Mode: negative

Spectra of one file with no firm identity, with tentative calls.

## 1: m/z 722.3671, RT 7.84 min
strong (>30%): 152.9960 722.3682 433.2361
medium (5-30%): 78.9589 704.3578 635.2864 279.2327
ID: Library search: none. Formula candidates: C37H57NO11P- (score 0.72, explains 100%). If right, neutral C37H58NO11P, [M-H]-. Assuming C37H57NO11P-: fragment formulas: 704.3578 C37H55NO10P-, 433.2361 C21H38O7P-, 279.2327 C18H31O2-, 152.9960 C3H6O5P-, 78.9589 O3P-. Mass differences fit H2O to 704.3578.

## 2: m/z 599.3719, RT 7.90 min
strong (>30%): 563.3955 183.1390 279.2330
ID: Likely formula C33H56O7 ([M+Cl]-, ion C33H56ClO7-). Another ion of the same compound would help confirm this. (p = 0.72).
Peak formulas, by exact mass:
- 183.1390 C11H19O2-
- 279.2330 C18H31O2-
- 563.3955 C33H55O7-

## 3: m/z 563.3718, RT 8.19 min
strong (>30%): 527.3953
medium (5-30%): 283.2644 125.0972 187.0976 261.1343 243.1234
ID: Ion formula probably C30H56ClO7-.
Peak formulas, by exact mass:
- 125.0972 C8H13O-
- 187.0976 C9H15O4-
- 243.1234 C12H19O5-
- 261.1343 C12H21O6-
- 283.2644 C18H35O2-
- 527.3953 C30H55O7-

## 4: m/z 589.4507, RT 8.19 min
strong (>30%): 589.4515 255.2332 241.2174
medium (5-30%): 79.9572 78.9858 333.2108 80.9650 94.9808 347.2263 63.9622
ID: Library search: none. Formula candidates: C33H65O6S- (score 0.43, explains 100%).

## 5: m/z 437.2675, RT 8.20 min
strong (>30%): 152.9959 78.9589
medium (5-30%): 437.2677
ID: A weak lead: LPA 18:0, C21H43O7P, [M-H]-. (p = 0.66).
Peak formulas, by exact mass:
- 78.9589 O3P-
- 152.9959 C3H6O5P-
- 437.2677 C21H42O7P- precursor

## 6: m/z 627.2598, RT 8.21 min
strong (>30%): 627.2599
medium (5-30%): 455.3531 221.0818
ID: Ion formula probably C37H39O9-. A better scan would help confirm this.

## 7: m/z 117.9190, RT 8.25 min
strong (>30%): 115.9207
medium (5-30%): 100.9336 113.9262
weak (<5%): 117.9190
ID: Reads as inorganic or metal-containing ion. (p = 0.80)

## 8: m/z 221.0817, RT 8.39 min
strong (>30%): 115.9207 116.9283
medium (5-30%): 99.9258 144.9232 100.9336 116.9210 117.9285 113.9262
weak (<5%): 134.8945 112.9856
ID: Ion formula probably C12H13O4-. Much of the strong signal is not assigned to this ion.

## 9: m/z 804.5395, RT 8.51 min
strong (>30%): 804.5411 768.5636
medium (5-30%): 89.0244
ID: Likely the lipid HexCer 37:3;O4 (C43H79NO10, [M+Cl]-). A better scan would help confirm this. (p = 0.75).
Peak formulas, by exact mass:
- 89.0244 C3H5O3-
- 768.5636 C43H78NO10-
- 804.5411 C43H79ClNO10- precursor

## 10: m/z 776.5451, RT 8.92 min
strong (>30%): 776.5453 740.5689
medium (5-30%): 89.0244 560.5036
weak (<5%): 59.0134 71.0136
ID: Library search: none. No confident formula. Mass differences fit HCl to 740.5689. By mass alone: 89.0244 C3H5O3-, 71.0136 C3H3O2-, 59.0134 C2H3O2-. Commonly read as 89.0244 (lactate), though other structures fit.

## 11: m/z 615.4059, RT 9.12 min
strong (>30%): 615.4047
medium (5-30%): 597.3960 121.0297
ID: Likely formula C40H56O5 ([M-H]-, ion C40H55O5-). A better scan would help confirm this. (p = 0.84).
Peak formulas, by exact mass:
- 121.0297 C7H5O2-
- 597.3960 C40H53O4-
- 615.4047 C40H55O5- precursor

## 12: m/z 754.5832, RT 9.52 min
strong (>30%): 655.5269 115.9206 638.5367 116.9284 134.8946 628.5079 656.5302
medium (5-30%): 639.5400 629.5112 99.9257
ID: Composition C43H80NO9-; not identified further. A better scan would help confirm this.

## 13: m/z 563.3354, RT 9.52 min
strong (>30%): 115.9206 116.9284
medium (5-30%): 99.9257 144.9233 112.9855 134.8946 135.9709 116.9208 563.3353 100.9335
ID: Ion formula probably C28H52O9P-. A better scan would help confirm this. Much of the strong signal is not assigned to this ion.

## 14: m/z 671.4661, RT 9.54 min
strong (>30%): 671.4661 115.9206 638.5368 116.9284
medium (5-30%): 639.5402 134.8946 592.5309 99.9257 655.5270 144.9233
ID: Composition C37H68O8P-; not identified further. A better scan would help confirm this. Much of the strong signal is not assigned to this ion.

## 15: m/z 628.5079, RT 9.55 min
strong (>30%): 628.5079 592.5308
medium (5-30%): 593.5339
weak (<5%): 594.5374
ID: Ion formula probably C37H71ClNO4-. (p = 0.52).
Peak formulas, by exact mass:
- 592.5308 C37H70NO4-
- 628.5079 C37H71ClNO4- precursor

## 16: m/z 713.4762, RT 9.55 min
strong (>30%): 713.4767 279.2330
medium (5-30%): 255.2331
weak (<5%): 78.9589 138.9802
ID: Likely formula C39H71O9P ([M-H]-, ion C39H70O9P-). Class: Glycerophospholipids. (p = 0.76).
Peak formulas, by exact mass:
- 78.9589 O3P-
- 138.9802 C2H4O5P-
- 255.2331 C16H31O2-
- 279.2330 C18H31O2-
- 713.4767 C39H70O9P- precursor

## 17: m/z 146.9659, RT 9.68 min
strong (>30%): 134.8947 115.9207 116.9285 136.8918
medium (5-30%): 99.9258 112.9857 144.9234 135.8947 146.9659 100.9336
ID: Reads as inorganic or metal-containing ion. (p = 0.80)

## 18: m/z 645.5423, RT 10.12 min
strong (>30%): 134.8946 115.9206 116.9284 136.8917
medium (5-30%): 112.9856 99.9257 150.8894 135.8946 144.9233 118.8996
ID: Reads as inorganic or metal-containing ion. (p = 0.65)

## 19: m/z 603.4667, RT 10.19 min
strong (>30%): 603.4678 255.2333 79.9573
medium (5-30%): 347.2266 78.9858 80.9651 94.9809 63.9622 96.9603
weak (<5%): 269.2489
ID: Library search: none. Formula candidates: C34H67O6S- (score 0.11, explains 96%).

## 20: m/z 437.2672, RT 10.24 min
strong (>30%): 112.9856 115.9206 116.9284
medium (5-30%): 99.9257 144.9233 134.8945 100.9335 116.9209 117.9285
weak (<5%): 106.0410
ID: Composition C21H42O7P-; not identified further. A better scan would help confirm this. Much of the strong signal is not assigned to this ion.

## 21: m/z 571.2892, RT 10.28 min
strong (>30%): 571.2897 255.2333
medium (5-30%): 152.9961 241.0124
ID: A weak lead: LPI 16:0, C25H49O12P, [M-H]-. (p = 0.57).
Peak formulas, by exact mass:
- 152.9961 C3H6O5P-
- 241.0124 C6H10O8P-
- 255.2333 C16H31O2-
- 571.2897 C25H48O12P- precursor

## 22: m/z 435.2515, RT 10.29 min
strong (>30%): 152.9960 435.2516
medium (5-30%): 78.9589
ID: Likely formula C21H41O7P ([M-H]-, ion C21H40O7P-). Class: Glycerophospholipids. (p = 1.00).
Peak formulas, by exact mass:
- 78.9589 O3P-
- 152.9960 C3H6O5P-
- 435.2516 C21H40O7P- precursor

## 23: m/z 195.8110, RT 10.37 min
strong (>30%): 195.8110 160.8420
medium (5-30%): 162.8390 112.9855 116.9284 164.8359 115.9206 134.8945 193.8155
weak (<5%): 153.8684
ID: Reads as inorganic or metal-containing ion. (p = 0.80)
